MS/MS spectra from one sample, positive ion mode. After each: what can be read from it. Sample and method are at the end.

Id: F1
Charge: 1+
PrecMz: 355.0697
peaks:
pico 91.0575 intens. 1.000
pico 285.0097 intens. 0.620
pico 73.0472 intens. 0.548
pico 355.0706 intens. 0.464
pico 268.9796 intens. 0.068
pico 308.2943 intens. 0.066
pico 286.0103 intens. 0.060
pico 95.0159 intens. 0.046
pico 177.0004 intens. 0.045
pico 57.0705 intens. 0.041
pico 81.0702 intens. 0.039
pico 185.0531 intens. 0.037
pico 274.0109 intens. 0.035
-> Reads as siloxane background ion. Elutes at 6.8 min.

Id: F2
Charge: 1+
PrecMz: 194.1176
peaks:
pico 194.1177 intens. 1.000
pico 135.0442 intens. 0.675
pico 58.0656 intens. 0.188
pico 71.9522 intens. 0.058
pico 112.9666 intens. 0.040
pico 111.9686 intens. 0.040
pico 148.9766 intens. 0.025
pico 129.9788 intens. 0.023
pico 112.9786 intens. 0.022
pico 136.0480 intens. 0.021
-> Composition C11H16NO2+; not identified further. This scan alone may not settle the call. Elutes at 6.8 min.
Ranked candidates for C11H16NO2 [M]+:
47% (4-carboxyphenyl)methyl-trimethylazanium, C[N+](C)(C)Cc1ccc(C(=O)O)cc1
53% not listed
Annotated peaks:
58.0656 C3H8N+
135.0442 C8H7O2+ (loss of C3H9N)
194.1177 C11H16NO2+ precursor

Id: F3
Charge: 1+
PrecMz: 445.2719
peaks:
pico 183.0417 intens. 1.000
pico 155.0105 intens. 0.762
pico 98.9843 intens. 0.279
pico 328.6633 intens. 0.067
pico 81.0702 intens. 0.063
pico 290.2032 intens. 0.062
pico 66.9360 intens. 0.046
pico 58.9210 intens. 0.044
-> By mass alone: 81.0702 C6H9+. Candidate ion formulas, none certain: C23H42O6P+ (81% of fragment height). Elutes at 6.8 min.

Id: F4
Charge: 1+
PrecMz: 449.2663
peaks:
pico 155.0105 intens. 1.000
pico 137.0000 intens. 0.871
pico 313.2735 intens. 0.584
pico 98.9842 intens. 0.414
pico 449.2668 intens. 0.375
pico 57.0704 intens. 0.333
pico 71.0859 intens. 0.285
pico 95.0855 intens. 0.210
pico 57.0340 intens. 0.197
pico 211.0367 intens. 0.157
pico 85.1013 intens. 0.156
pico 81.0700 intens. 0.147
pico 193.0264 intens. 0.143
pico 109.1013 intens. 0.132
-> By mass alone: 109.1013 C8H13+, 95.0855 C7H11+, 85.1013 C6H13+, 81.0700 C6H9+, 71.0859 C5H11+, 57.0704 C4H9+, 57.0340 C3H5O+. Candidate ion formulas, none certain: C22H42O7P+ (97% of fragment height). Elutes at 6.8 min.

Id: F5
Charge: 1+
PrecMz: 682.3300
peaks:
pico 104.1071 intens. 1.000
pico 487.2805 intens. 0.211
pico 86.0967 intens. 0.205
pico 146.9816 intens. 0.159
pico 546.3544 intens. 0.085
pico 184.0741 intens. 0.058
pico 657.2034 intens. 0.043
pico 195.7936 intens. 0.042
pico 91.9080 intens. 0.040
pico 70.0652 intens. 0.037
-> By mass alone: 104.1071 C5H14NO+, 86.0967 C5H12N+. Elutes at 6.8 min.

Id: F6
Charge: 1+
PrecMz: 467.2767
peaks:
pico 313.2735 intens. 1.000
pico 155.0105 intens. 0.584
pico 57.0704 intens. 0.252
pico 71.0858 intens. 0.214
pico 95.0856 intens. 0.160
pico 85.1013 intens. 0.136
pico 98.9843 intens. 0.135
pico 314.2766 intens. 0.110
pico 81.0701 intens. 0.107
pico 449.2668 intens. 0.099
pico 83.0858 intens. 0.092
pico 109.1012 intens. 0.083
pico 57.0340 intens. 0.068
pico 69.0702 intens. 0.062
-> Ion formula probably C22H44O8P+. Elutes at 6.9 min.
Annotated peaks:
57.0340 C3H5O+
57.0704 C4H9+
69.0702 C5H9+
71.0858 C5H11+
81.0701 C6H9+
83.0858 C6H11+
85.1013 C6H13+
95.0856 C7H11+
98.9843 H4O4P+
109.1012 C8H13+
155.0105 C3H8O5P+
313.2735 C19H37O3+
449.2668 C22H42O7P+ (loss of H2O)

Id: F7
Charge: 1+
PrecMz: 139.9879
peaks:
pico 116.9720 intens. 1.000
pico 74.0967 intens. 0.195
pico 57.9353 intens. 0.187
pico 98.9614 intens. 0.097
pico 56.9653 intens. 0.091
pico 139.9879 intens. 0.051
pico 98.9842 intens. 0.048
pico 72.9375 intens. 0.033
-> Reads as inorganic or metal-containing ion. Elutes at 6.9 min.

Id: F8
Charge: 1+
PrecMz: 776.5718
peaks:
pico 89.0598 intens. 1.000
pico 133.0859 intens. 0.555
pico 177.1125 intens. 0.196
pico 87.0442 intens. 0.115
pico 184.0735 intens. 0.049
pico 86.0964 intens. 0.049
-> Ion formula probably C38H82NO14+. Elutes at 6.9 min.
Ranked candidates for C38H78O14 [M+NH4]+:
42% CCCCCCCCCCCCOCCOCCOCCOCCOCCOCCOCCOCCOCCOCCOCCOCCOCCO
58% not listed
Annotated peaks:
87.0442 C4H7O2+
89.0598 C4H9O2+
133.0859 C6H13O3+
177.1125 C8H17O4+

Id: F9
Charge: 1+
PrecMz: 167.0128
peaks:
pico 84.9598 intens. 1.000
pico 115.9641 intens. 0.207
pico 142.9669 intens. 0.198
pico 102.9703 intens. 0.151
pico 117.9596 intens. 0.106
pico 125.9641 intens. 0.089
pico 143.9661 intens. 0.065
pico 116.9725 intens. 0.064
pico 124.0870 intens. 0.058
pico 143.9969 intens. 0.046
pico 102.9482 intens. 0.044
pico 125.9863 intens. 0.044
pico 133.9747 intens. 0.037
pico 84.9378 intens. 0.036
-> Reads as inorganic or metal-containing ion. Elutes at 6.9 min.

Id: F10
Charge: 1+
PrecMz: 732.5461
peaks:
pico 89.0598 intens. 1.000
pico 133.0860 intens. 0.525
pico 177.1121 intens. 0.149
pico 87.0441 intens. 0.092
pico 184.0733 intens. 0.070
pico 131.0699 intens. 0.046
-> [M+NH4]+ of C36H74O13; a weak lead is CCCCCCCCCCCCOCCOCCOCCOCCOCCOCCOCCOCCOCCOCCOCCOCCO or something close to it. Elutes at 6.9 min.
Ranked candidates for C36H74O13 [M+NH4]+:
59% CCCCCCCCCCCCOCCOCCOCCOCCOCCOCCOCCOCCOCCOCCOCCOCCO
3% CCCCCCCCCCCCC(O)COCCOCCOCCOCCOCCOCCOCCOCCOCCOCCOCCO
38% not listed
Annotated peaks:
87.0441 C4H7O2+
89.0598 C4H9O2+
131.0699 C6H11O3+
133.0860 C6H13O3+
177.1121 C8H17O4+

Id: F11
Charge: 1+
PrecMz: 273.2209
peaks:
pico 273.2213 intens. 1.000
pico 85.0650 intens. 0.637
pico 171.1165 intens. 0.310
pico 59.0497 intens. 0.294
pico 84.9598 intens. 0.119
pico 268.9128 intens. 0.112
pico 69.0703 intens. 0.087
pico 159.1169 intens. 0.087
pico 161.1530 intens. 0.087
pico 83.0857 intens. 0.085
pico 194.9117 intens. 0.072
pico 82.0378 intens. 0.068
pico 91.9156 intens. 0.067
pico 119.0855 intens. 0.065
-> Ion formula probably C19H29O+. Elutes at 6.9 min.
Ranked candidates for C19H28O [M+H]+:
10% CC(=O)CCCc1ccc2c(c1)C(C)(C)CCC2(C)C
7% CCCCC(=O)c1ccc2c(c1)C(C)(C)CCC2(C)C
6% Cc1cc2c(c3c1CCOC3)C(C)(C)CC(C)C2(C)C
77% not listed
Annotated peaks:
59.0497 C3H7O+
69.0703 C5H9+
83.0857 C6H11+
85.0650 C5H9O+
119.0855 C9H11+
159.1169 C12H15+
171.1165 C13H15+
273.2213 C19H29O+ precursor

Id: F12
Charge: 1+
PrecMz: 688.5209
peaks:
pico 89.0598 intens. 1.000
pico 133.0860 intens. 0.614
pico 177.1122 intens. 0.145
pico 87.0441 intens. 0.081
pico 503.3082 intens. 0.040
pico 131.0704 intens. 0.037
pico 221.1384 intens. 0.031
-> Likely formula C34H70O12 ([M+NH4]+, ion C34H74NO12+). Elutes at 6.9 min.
Ranked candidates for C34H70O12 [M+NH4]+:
36% CCCCCCCCCCCCOCCOCCOCCOCCOCCOCCOCCOCCOCCOCCOCCO
4% CCCCCCCCCCC(C)OCCOCCOCCOCCOCCOCCOCCOCCOCCOCCOCCO (in silico)
60% not listed
Annotated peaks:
87.0441 C4H7O2+
89.0598 C4H9O2+
133.0860 C6H13O3+
177.1122 C8H17O4+
503.3082 C22H47O12+

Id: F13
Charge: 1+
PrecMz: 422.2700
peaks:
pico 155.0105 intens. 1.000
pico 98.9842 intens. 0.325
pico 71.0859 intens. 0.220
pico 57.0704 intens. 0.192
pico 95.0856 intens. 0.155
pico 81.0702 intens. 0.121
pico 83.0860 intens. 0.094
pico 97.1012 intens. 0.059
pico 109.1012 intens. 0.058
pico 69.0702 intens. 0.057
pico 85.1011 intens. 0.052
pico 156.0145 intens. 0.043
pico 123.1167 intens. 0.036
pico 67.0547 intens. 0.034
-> By mass alone: 109.1012 C8H13+, 97.1012 C7H13+, 95.0856 C7H11+, 85.1011 C6H13+, 83.0860 C6H11+, 81.0702 C6H9+, 71.0859 C5H11+, 69.0702 C5H9+, 57.0704 C4H9+. Elutes at 6.9 min.

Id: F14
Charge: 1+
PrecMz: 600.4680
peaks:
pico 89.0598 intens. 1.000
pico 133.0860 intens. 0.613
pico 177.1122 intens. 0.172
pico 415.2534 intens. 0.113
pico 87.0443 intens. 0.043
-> Likely Polidocanol, CCCCCCCCCCCCOCCOCCOCCOCCOCCOCCOCCOCCOCCO or a close isomer (C30H62O10, [M+NH4]+). Elutes at 6.9 min.
Ranked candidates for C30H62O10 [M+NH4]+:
86% Polidocanol, CCCCCCCCCCCCOCCOCCOCCOCCOCCOCCOCCOCCOCCO
14% not listed
Annotated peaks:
87.0443 C4H7O2+
89.0598 C4H9O2+
133.0860 C6H13O3+
177.1122 C8H17O4+
415.2534 C18H39O10+

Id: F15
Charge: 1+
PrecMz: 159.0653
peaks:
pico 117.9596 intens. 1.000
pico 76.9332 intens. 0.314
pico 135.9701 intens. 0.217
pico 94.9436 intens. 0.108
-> Reads as inorganic or metal-containing ion. Elutes at 6.9 min.

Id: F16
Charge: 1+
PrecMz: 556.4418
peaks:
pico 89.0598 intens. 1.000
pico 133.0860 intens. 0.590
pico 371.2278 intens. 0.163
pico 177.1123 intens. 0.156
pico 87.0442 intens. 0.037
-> Likely Octaethylene glycol monododecyl ether, CCCCCCCCCCCCOCCOCCOCCOCCOCCOCCOCCOCCO or a close isomer (C28H58O9, [M+NH4]+). Elutes at 7.0 min.
Ranked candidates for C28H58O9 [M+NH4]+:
74% Octaethylene glycol monododecyl ether, CCCCCCCCCCCCOCCOCCOCCOCCOCCOCCOCCOCCO
26% not listed
Annotated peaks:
89.0598 C4H9O2+
133.0860 C6H13O3+
177.1123 C8H17O4+
371.2278 C16H35O9+

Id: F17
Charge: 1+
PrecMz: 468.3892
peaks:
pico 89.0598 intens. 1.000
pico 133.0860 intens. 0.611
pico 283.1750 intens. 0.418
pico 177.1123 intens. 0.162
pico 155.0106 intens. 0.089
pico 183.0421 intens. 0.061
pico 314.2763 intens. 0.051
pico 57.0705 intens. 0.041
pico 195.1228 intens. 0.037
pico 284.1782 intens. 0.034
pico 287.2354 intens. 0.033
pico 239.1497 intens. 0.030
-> Likely formula C24H50O7 ([M+NH4]+, ion C24H54NO7+). Elutes at 7.0 min.
Ranked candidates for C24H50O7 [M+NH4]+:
15% Hexaethylene glycol monododecyl ether, CCCCCCCCCCCCOCCOCCOCCOCCOCCOCCO
5% CCCCCCCCCCC(C)OCCOCCOCCOCCOCCOCCO (in silico)
4% CCCCCCCC(CCCC)OCCOCCOCCOCCOCCOCCO
76% not listed
Annotated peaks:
57.0705 C4H9+
283.1750 C12H27O7+

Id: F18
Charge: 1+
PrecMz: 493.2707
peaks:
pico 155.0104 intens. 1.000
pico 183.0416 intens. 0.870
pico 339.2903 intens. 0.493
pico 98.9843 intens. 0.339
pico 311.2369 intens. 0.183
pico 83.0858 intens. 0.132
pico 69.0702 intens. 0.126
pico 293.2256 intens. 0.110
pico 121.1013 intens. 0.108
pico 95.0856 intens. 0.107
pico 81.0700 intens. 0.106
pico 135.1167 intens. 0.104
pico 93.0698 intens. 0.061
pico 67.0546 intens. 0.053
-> By mass alone: 135.1167 C10H15+, 121.1013 C9H13+, 95.0856 C7H11+, 93.0698 C7H9+, 83.0858 C6H11+, 81.0700 C6H9+, 69.0702 C5H9+, 67.0546 C5H7+. Candidate ion formulas, none certain: C27H42O6P+ (98% of fragment height). Elutes at 7.0 min.

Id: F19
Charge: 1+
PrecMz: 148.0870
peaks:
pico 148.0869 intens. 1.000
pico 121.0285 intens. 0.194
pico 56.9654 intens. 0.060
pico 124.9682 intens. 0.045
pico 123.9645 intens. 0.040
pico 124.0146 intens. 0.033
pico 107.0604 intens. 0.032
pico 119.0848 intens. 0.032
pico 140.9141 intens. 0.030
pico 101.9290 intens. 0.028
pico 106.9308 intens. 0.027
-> Ion formula probably C8H10N3+. Elutes at 7.0 min.

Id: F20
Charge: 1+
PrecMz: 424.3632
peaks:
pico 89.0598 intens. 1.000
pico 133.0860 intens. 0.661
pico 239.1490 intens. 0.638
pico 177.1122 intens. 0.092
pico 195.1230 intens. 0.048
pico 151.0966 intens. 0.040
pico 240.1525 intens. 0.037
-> Likely Laureth-5, CCCCCCCCCCCCOCCOCCOCCOCCOCCO or a close isomer (C22H46O6, [M+NH4]+). Elutes at 7.0 min.
Ranked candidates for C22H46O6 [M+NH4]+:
49% Laureth-5, CCCCCCCCCCCCOCCOCCOCCOCCOCCO
17% CCCCCCCCCCC(C)OCCOCCOCCOCCOCCO
9% CCCCCCCCCC(CC)OCCOCCOCCOCCOCCO
4% CCCCCCCC(CCCC)OCCOCCOCCOCCOCCO
21% not listed
Annotated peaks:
151.0966 C6H15O4+
195.1230 C8H19O5+
239.1490 C10H23O6+

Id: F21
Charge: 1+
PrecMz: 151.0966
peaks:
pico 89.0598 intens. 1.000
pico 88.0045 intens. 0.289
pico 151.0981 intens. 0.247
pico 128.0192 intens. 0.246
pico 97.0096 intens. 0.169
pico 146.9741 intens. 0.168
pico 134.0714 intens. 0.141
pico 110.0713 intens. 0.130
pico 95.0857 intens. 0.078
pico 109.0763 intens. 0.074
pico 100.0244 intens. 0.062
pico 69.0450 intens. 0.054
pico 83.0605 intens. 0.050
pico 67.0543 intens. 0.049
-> [M+H]+ of C6H14O4, probably Triethylene glycol, OCCOCCOCCO. Elutes at 7.0 min.

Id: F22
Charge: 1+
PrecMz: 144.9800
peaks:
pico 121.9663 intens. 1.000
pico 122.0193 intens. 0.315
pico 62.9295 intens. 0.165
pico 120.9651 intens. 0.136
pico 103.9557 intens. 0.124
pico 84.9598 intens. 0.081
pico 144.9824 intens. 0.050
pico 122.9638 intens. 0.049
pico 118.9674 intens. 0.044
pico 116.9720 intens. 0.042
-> Reads as inorganic or metal-containing ion. Elutes at 7.0 min.

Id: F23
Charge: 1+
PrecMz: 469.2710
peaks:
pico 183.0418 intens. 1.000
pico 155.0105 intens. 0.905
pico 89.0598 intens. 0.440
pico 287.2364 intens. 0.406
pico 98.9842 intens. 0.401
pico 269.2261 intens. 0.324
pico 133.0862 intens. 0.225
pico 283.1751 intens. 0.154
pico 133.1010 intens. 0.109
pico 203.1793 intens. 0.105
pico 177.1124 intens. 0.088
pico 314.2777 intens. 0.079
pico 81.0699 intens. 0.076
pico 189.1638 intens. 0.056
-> By mass alone: 133.1010 C10H13+, 133.0862 C6H13O3+, 89.0598 C4H9O2+, 81.0699 C6H9+. Candidate ion formulas, none certain: C25H42O6P+ (92% of fragment height). Elutes at 7.0 min.

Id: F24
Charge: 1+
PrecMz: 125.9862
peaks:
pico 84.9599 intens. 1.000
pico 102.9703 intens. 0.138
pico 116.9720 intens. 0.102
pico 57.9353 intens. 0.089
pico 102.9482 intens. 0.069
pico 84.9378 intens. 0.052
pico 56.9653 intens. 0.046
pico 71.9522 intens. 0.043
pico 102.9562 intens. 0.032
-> Reads as inorganic or metal-containing ion. Elutes at 7.1 min.

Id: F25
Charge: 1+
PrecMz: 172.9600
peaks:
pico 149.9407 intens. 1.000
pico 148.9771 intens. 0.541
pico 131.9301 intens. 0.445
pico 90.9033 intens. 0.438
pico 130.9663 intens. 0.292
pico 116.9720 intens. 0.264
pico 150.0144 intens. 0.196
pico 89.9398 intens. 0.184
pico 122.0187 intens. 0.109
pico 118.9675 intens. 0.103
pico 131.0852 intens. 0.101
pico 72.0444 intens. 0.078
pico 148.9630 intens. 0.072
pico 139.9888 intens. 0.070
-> Reads as inorganic or metal-containing ion. Elutes at 7.1 min.

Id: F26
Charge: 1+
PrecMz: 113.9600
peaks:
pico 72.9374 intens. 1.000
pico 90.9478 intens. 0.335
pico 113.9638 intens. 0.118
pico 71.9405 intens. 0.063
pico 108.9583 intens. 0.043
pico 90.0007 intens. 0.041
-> Reads as inorganic or metal-containing ion. Elutes at 7.1 min.

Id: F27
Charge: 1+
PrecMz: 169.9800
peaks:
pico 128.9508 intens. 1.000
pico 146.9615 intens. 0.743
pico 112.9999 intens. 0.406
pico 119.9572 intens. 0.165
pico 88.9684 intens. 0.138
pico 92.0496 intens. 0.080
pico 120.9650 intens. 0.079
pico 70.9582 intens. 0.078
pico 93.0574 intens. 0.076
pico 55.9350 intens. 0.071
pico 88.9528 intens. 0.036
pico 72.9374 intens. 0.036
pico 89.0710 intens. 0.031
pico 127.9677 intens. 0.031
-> Reads as inorganic or metal-containing ion. Elutes at 7.1 min.

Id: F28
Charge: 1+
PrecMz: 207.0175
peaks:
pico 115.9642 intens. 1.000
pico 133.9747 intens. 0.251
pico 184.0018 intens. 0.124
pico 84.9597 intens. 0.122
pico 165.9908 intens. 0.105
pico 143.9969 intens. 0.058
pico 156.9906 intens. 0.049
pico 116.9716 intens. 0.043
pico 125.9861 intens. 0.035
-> Reads as inorganic or metal-containing ion. Elutes at 7.1 min.

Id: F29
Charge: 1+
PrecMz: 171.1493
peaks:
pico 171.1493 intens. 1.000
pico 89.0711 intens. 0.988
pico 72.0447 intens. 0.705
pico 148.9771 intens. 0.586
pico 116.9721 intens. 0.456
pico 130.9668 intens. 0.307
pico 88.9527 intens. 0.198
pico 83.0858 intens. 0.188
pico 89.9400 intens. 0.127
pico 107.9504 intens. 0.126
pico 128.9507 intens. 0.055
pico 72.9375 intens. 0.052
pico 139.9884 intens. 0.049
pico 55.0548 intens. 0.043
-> [M+H]+ of C9H18N2O; a weak lead is 3-Cyclohexyl-1,1-dimethylurea, CN(C)C(=O)NC1CCCCC1 or something close to it. Elutes at 7.1 min.
Ranked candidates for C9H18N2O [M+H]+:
47% 3-Cyclohexyl-1,1-dimethylurea, CN(C)C(=O)NC1CCCCC1
53% not listed
Annotated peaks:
55.0548 C4H7+
72.0447 C3H6NO+ (loss of C6H13N)
83.0858 C6H11+ (loss of C3H8N2O)
89.0711 C3H9N2O+ (loss of C6H10)
171.1493 C9H19N2O+ precursor

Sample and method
Source: Mus musculus
MS platform: Q Exactive
Preparation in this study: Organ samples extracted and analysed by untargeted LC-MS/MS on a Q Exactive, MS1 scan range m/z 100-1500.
Material: lung
Sex: female
Project: ABX 3D Mouse Plates 22-28
Repository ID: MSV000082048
